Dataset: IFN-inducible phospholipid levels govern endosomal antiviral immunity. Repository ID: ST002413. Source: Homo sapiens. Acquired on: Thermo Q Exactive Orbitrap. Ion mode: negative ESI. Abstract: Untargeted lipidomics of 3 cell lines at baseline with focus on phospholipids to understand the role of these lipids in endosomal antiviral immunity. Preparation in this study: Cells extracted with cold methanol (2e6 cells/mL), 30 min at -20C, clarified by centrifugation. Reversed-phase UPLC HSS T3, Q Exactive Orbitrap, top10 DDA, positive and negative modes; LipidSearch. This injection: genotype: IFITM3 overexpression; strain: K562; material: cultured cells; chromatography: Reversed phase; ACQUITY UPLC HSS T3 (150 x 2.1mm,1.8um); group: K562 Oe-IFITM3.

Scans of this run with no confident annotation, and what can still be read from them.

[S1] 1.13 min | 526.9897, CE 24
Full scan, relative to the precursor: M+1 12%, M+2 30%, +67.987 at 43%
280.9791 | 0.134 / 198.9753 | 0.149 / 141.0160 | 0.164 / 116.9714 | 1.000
Likely inorganic or metal-containing ion. (p = 0.80)

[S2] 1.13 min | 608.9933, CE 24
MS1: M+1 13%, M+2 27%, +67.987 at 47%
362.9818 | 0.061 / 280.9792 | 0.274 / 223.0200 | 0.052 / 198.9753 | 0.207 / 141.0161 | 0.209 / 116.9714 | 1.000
Likely inorganic or metal-containing ion. (p = 0.80)

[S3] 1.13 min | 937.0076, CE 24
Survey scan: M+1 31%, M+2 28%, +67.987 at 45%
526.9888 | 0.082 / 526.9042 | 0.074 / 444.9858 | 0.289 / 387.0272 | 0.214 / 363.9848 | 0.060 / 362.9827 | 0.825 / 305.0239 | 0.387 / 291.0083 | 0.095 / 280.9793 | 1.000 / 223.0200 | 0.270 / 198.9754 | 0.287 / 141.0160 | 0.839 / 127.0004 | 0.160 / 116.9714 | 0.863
Reads as salt cluster ion (C22H33O22ClNa11-). (p = 0.69)

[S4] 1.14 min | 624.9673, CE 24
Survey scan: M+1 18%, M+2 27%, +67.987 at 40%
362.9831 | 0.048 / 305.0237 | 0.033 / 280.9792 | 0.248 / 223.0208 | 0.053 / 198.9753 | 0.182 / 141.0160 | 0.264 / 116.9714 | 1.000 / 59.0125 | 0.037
Likely inorganic or metal-containing ion. (p = 0.80)

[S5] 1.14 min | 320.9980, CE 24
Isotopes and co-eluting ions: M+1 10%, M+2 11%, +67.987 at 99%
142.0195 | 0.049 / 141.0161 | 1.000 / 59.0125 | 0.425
Reads as salt cluster ion (C6H12O10PNa2-). (p = 0.96)

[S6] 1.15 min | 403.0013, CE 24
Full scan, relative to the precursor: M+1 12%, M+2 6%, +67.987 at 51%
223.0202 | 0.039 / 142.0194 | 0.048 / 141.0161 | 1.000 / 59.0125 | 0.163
Reads as salt cluster ion (C8H15O12PNa3-). (p = 0.97)

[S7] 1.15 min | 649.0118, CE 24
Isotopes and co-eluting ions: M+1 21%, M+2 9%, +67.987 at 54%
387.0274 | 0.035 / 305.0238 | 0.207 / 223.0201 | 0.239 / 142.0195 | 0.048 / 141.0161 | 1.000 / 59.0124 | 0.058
Reads as salt cluster ion (C14H24O18PNa6-). (p = 0.87)

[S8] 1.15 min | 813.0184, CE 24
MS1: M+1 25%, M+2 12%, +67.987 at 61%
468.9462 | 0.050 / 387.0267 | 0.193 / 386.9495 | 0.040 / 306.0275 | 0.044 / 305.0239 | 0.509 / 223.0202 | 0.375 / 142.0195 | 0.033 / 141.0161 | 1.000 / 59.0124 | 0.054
Reads as salt cluster ion (C18H30O22PNa8-). (p = 0.53)

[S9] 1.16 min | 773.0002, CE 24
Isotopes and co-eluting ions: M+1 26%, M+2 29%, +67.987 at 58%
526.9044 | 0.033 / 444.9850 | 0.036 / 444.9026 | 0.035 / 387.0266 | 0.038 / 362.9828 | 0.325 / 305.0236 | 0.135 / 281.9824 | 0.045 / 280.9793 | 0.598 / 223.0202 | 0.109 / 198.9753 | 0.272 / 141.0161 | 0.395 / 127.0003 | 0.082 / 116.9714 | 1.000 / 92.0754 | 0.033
Reads as salt cluster ion (C18H27O18ClNa9-). (p = 0.69)

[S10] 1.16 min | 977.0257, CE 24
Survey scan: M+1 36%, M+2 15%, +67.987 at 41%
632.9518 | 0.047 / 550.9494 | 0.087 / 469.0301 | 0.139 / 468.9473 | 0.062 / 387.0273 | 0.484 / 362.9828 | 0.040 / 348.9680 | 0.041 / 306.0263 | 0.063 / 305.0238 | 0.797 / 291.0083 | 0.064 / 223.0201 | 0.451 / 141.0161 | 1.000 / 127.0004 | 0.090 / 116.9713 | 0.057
Reads as salt cluster ion (C22H36O26PNa10-). (p = 0.79)

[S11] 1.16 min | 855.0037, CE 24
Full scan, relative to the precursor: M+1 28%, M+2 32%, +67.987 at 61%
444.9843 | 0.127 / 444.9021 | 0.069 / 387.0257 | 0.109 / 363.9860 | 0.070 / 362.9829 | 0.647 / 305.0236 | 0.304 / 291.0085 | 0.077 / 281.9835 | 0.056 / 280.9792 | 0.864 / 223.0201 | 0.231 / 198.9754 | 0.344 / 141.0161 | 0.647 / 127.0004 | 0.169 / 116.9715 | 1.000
Reads as salt cluster ion (C20H30O20ClNa10-). (p = 0.86)

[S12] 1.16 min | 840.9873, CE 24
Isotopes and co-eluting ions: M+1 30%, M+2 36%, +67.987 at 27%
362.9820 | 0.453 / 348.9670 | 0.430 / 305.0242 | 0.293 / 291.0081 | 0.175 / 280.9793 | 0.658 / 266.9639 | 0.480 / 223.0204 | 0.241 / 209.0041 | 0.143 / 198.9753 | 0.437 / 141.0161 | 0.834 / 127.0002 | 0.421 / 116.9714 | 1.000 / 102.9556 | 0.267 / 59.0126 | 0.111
No formula scored well. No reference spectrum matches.

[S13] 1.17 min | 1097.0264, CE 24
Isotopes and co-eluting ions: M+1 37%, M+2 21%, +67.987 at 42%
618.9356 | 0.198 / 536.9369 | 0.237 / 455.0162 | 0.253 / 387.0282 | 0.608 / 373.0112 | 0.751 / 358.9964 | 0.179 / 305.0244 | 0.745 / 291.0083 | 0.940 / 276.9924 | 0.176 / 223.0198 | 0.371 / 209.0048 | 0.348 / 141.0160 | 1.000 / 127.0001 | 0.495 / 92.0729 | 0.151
Reads as salt cluster ion (C26H36O26F3Na12-). (p = 0.76)

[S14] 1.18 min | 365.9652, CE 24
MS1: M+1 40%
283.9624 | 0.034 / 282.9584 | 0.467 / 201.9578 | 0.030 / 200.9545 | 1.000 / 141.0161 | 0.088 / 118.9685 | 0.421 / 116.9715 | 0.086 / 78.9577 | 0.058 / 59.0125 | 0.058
Likely inorganic or metal-containing ion. (p = 0.80)

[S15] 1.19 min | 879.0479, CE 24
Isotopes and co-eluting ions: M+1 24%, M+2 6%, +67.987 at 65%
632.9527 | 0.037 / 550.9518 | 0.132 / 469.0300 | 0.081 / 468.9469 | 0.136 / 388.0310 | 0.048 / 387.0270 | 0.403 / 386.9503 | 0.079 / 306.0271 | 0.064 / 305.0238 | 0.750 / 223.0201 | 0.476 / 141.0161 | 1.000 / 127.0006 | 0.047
Reads as salt cluster ion (C22H33O22Na10-). This scan alone may not settle the call. (p = 0.90)

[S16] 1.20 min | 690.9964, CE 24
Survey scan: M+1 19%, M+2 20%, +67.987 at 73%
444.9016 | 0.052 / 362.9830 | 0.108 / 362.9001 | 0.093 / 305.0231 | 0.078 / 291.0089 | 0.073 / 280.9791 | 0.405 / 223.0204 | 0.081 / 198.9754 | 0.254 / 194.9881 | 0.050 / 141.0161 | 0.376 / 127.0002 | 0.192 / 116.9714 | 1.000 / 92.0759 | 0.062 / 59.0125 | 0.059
Reads as salt cluster ion (C16H24O16ClNa8-). (p = 0.75)

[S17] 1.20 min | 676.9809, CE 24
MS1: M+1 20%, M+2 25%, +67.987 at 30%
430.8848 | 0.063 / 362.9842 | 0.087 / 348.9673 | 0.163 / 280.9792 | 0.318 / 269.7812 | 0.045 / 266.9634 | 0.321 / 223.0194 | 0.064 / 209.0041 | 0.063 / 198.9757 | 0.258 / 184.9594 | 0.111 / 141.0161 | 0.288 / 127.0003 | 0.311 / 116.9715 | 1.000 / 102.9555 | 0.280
Likely inorganic or metal-containing ion. (p = 0.80)

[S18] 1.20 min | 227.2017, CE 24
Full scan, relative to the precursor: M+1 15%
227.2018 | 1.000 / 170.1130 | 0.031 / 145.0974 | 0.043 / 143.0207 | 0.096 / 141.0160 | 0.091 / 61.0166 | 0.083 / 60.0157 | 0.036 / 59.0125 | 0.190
Best ion formula, uncertain: C14H27O2-.

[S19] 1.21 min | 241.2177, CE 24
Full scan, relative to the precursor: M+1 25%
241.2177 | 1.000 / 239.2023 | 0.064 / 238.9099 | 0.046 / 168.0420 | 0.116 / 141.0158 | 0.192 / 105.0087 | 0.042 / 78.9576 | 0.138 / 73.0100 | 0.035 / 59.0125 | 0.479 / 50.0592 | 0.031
Ion C15H29O2-, likely [M-H]- of C15H30O2; structure open.

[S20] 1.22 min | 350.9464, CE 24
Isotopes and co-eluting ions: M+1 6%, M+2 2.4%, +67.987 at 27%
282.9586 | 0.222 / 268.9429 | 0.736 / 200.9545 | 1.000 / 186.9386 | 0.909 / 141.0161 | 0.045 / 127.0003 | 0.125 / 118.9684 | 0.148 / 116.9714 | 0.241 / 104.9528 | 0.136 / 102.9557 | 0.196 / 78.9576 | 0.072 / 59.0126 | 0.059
Likely inorganic or metal-containing ion. (p = 0.80)

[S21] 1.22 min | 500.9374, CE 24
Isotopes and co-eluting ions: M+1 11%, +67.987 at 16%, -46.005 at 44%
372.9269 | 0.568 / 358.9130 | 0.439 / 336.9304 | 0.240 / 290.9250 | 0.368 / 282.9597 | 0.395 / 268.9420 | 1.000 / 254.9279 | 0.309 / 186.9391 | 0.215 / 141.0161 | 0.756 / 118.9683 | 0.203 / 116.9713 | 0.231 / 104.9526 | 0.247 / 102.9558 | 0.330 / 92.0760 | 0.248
Likely inorganic or metal-containing ion. (p = 0.80)

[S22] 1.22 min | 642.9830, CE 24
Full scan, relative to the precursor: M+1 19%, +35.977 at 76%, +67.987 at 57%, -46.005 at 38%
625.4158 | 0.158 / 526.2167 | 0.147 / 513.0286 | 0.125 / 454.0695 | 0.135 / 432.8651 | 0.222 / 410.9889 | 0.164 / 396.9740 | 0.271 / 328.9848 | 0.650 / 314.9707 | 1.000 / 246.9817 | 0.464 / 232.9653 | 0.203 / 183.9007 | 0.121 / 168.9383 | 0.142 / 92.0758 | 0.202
Likely inorganic or metal-containing ion. (p = 0.80)

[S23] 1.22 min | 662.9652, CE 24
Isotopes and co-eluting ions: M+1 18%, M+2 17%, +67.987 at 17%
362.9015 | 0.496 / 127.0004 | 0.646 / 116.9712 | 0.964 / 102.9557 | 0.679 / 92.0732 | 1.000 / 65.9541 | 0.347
Likely inorganic or metal-containing ion. (p = 0.65)

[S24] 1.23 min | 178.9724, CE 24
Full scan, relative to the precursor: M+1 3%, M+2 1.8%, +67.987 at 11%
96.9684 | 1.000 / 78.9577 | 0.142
Likely inorganic or metal-containing ion. This scan alone may not settle the call. (p = 0.78)

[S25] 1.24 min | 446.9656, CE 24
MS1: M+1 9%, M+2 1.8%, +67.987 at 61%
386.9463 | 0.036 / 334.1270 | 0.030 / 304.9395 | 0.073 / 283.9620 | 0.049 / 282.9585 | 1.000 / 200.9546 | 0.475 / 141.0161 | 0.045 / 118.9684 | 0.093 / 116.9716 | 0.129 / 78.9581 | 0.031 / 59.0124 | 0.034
Likely inorganic or metal-containing ion. (p = 0.80)

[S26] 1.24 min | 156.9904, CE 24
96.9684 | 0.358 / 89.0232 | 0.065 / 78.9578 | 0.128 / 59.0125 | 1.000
Neutral losses: C2H4O2 to 96.9684, H3PO4 to 59.0125. No formula scored well. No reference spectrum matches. The spectrum may be mixed.

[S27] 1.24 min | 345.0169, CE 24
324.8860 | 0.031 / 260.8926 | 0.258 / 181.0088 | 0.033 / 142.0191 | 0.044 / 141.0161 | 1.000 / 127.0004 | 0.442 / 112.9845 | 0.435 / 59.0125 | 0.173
Candidate ion formulas, none certain: C8H14N2O9PS- (score 0.52, explains 82%). The first would be C8H15N2O9PS as [M-H]-. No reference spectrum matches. The spectrum may be mixed.

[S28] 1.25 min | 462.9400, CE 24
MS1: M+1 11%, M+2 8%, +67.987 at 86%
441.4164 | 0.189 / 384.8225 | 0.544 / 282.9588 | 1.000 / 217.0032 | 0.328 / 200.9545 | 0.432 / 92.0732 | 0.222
Likely inorganic or metal-containing ion. (p = 0.80)

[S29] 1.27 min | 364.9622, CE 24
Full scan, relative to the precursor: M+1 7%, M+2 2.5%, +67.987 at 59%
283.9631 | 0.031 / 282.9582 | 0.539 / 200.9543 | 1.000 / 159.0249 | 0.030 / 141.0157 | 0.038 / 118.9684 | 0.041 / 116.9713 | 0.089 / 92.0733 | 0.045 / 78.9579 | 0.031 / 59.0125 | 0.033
Likely inorganic or metal-containing ion. (p = 0.80)
